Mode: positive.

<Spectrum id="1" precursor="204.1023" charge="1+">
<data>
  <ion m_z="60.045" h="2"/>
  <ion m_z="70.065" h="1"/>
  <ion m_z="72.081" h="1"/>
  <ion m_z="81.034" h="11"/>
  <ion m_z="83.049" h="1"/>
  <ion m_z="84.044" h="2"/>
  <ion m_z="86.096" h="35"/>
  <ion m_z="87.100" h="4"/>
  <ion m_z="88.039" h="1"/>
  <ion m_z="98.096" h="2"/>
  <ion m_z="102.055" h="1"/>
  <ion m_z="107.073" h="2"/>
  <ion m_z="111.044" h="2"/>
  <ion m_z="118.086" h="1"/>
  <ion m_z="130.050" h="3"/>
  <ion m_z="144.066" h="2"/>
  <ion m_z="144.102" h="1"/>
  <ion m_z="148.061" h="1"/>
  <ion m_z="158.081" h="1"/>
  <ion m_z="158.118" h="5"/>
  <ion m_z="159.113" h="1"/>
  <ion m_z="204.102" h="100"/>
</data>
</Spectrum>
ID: Ion formula probably C12H14NO2+. This ion alone may not settle the call. It comes off at 0.4 min.

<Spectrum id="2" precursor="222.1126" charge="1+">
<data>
  <ion m_z="55.055" h="9" ion="C4H7+"/>
  <ion m_z="59.050" h="2" ion="C3H7O+"/>
  <ion m_z="83.049" h="4" ion="C5H7O+"/>
  <ion m_z="85.029" h="2" ion="C4H5O2+"/>
  <ion m_z="87.044" h="2" ion="C4H7O2+"/>
  <ion m_z="96.044" h="2" ion="C5H6NO+"/>
  <ion m_z="101.060" h="16" ion="C5H9O2+"/>
  <ion m_z="107.073" h="1"/>
  <ion m_z="122.060" h="3" ion="C7H8NO+"/>
  <ion m_z="123.092" h="13"/>
  <ion m_z="124.076" h="5" ion="C7H10NO+ (C5H6O2 lost)"/>
  <ion m_z="145.050" h="6"/>
  <ion m_z="149.084" h="2"/>
  <ion m_z="152.071" h="2" ion="C8H10NO2+ (C4H6O lost)"/>
  <ion m_z="176.107" h="10" ion="C11H14NO+ (CH2O2 lost)"/>
  <ion m_z="178.086" h="21" ion="C10H12NO2+ (C2H4O lost)"/>
  <ion m_z="178.123" h="2" ion="C11H16NO+ (CO2 lost)"/>
  <ion m_z="194.118" h="6" ion="C11H16NO2+ (CO lost)"/>
  <ion m_z="204.102" h="1" ion="C12H14NO2+ (H2O lost)"/>
  <ion m_z="206.081" h="8" ion="C11H12NO3+ (CH4 lost)"/>
  <ion m_z="206.093" h="2"/>
  <ion m_z="222.113" h="100" ion="C12H16NO3+ precursor"/>
</data>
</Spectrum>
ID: C12H16NO3+; most likely C12H15NO3 as [M+H]+. No structure assigned. It comes off at 0.4 min.

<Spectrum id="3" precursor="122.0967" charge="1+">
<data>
  <ion m_z="80.050" h="1" ion="C5H6N+ (C3H6 lost)"/>
  <ion m_z="95.049" h="2"/>
  <ion m_z="96.044" h="2"/>
  <ion m_z="107.073" h="7" ion="C7H9N+•"/>
  <ion m_z="108.076" h="1"/>
  <ion m_z="112.039" h="1"/>
  <ion m_z="122.097" h="100" ion="C8H12N+ precursor"/>
</data>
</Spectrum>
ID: [M+H]+ of C8H11N; best candidate, uncertain: N,N-Dimethylaniline, CN(C)c1ccccc1. It comes off at 0.3 min.
Ranked candidates for C8H11N [M+H]+: N,N-Dimethylaniline, CN(C)c1ccccc1 53% | something else 47%

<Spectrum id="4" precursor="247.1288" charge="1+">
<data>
  <ion m_z="69.070" h="4"/>
  <ion m_z="72.081" h="36" ion="C4H10N+"/>
  <ion m_z="83.061" h="6" ion="C4H7N2+"/>
  <ion m_z="84.045" h="17" ion="C4H6NO+"/>
  <ion m_z="84.081" h="4"/>
  <ion m_z="86.097" h="100" ion="C5H12N+"/>
  <ion m_z="87.100" h="6"/>
  <ion m_z="101.060" h="3"/>
  <ion m_z="102.055" h="4"/>
  <ion m_z="118.086" h="18" ion="C5H12NO2+"/>
  <ion m_z="129.102" h="5" ion="C6H13N2O+"/>
  <ion m_z="148.061" h="5" ion="C5H10NO4+ (C5H9NO lost)"/>
  <ion m_z="182.118" h="3"/>
  <ion m_z="182.129" h="2"/>
  <ion m_z="183.113" h="37" ion="C9H15N2O2+ (CH2O2 + H2O lost)"/>
  <ion m_z="184.117" h="5"/>
  <ion m_z="228.134" h="14"/>
  <ion m_z="229.118" h="19" ion="C10H17N2O4+ (H2O lost)"/>
  <ion m_z="229.136" h="3"/>
  <ion m_z="230.121" h="3"/>
  <ion m_z="230.139" h="3"/>
  <ion m_z="247.128" h="6" ion="C10H19N2O5+ precursor"/>
</data>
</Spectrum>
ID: C10H19N2O5+; most likely C10H18N2O5 as [M+H]+. No structure assigned. Class: Carboxylic acids and derivatives. It comes off at 0.4 min.
Ranked candidates for C10H18N2O5 [M+H]+: Ile-Asp, CCC(C)C(N)C(=O)NC(CC(=O)O)C(=O)O 13% | Leu-Asp, CC(C)CC(N)C(=O)NC(CC(=O)O)C(=O)O 11% | Asp-Ile, CCC(C)C(NC(=O)C(N)CC(=O)O)C(=O)O 7% | something else 69%

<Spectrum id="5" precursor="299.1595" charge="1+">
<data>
  <ion m_z="55.055" h="14" ion="C4H7+"/>
  <ion m_z="70.065" h="13" ion="C4H8N+"/>
  <ion m_z="72.081" h="6" ion="C4H10N+"/>
  <ion m_z="81.034" h="5" ion="C5H5O+"/>
  <ion m_z="83.049" h="7" ion="C5H7O+"/>
  <ion m_z="84.044" h="5" ion="C4H6NO+"/>
  <ion m_z="84.081" h="10" ion="C5H10N+"/>
  <ion m_z="87.044" h="6" ion="C4H7O2+"/>
  <ion m_z="89.060" h="9" ion="C4H9O2+"/>
  <ion m_z="101.060" h="21" ion="C5H9O2+"/>
  <ion m_z="109.076" h="7" ion="C6H9N2+"/>
  <ion m_z="110.060" h="5" ion="C6H8NO+"/>
  <ion m_z="116.071" h="11" ion="C5H10NO2+"/>
  <ion m_z="126.055" h="5" ion="C6H8NO2+"/>
  <ion m_z="141.066" h="21" ion="C6H9N2O2+"/>
  <ion m_z="142.098" h="5"/>
  <ion m_z="163.087" h="7" ion="C9H11N2O+"/>
  <ion m_z="181.097" h="8" ion="C9H13N2O2+"/>
  <ion m_z="199.108" h="14" ion="C9H15N2O3+"/>
  <ion m_z="209.129" h="10" ion="C11H17N2O2+ (C3H6O3 lost)"/>
  <ion m_z="282.133" h="8" ion="C14H20NO5+ (NH3 lost)"/>
  <ion m_z="299.160" h="100" ion="C14H23N2O5+ precursor"/>
</data>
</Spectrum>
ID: Ion formula probably C14H23N2O5+. This scan alone may not settle the call. It comes off at 0.3 min.

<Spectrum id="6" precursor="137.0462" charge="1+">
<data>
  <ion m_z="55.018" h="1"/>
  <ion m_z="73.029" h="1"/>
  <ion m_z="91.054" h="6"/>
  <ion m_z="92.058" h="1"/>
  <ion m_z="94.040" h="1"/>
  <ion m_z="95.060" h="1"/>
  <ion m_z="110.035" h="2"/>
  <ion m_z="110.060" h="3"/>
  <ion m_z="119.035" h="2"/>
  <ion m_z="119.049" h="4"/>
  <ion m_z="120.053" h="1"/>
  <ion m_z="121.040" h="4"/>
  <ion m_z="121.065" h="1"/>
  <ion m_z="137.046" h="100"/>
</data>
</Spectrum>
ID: Ion formula C5H5N4O+; adduct and structure open. It comes off at 0.3 min.

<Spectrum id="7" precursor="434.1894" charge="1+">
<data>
  <ion m_z="70.065" h="17" ion="C4H8N+"/>
  <ion m_z="72.081" h="65" ion="C4H10N+"/>
  <ion m_z="81.034" h="11" ion="C5H5O+"/>
  <ion m_z="84.081" h="18" ion="C5H10N+"/>
  <ion m_z="86.097" h="27" ion="C5H12N+"/>
  <ion m_z="116.071" h="7" ion="C5H10NO2+"/>
  <ion m_z="127.087" h="22" ion="C6H11N2O+"/>
  <ion m_z="129.102" h="7" ion="C6H13N2O+"/>
  <ion m_z="130.087" h="7" ion="C6H12NO2+"/>
  <ion m_z="132.102" h="11" ion="C6H14NO2+"/>
  <ion m_z="148.061" h="8" ion="C5H10NO4+"/>
  <ion m_z="169.097" h="55" ion="C8H13N2O2+"/>
  <ion m_z="201.070" h="35"/>
  <ion m_z="217.155" h="15" ion="C10H21N2O3+"/>
  <ion m_z="235.057" h="7"/>
  <ion m_z="240.171" h="8" ion="C12H22N3O2+"/>
  <ion m_z="257.197" h="8" ion="C12H25N4O2+"/>
  <ion m_z="266.099" h="7" ion="C9H20N3O2S2+"/>
  <ion m_z="306.131" h="7" ion="C12H24N3O2S2+"/>
  <ion m_z="323.157" h="13" ion="C12H27N4O2S2+"/>
  <ion m_z="416.178" h="9" ion="C17H30N5O3S2+ (H2O lost)"/>
  <ion m_z="434.189" h="100" ion="C17H32N5O4S2+ precursor"/>
</data>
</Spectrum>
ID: C17H32N5O4S2+; most likely C17H31N5O4S2 as [M+H]+. No structure assigned. This scan alone may not settle the call. It comes off at 0.4 min.

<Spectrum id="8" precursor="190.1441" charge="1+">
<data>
  <ion m_z="55.055" h="11" ion="C4H7+"/>
  <ion m_z="72.081" h="29" ion="C4H10N+"/>
  <ion m_z="73.065" h="5" ion="C4H9O+"/>
  <ion m_z="82.065" h="6" ion="C5H8N+"/>
  <ion m_z="83.049" h="4" ion="C5H7O+"/>
  <ion m_z="84.044" h="34" ion="C4H6NO+"/>
  <ion m_z="86.096" h="7" ion="C5H12N+"/>
  <ion m_z="90.091" h="9" ion="C4H12NO+"/>
  <ion m_z="100.076" h="9" ion="C5H10NO+ (C4H10O2 lost)"/>
  <ion m_z="101.060" h="29" ion="C5H9O2+ (C4H11NO lost)"/>
  <ion m_z="102.055" h="19" ion="C4H8NO2+ (C5H12O lost)"/>
  <ion m_z="112.076" h="3"/>
  <ion m_z="118.086" h="15" ion="C5H12NO2+ (C4H8O lost)"/>
  <ion m_z="126.092" h="10" ion="C7H12NO+ (C2H8O2 lost)"/>
  <ion m_z="130.050" h="100"/>
  <ion m_z="131.053" h="6"/>
  <ion m_z="143.118" h="3"/>
  <ion m_z="144.102" h="7" ion="C7H14NO2+ (C2H6O lost)"/>
  <ion m_z="148.061" h="15"/>
  <ion m_z="154.123" h="18" ion="C9H16NO+ (2 H2O lost)"/>
  <ion m_z="172.133" h="17" ion="C9H18NO2+ (H2O lost)"/>
  <ion m_z="190.144" h="76" ion="C9H20NO3+ precursor"/>
</data>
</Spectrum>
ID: C9H20NO3+; most likely C9H19NO3 as [M+H]+. No structure assigned. It comes off at 0.4 min.

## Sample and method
Organism or sample type: Homo sapiens
MS platform: Q Exactive
Study design: Untargeted metabolomics of human blood plasma, serum and stool samples from a multi-site research program.
Study: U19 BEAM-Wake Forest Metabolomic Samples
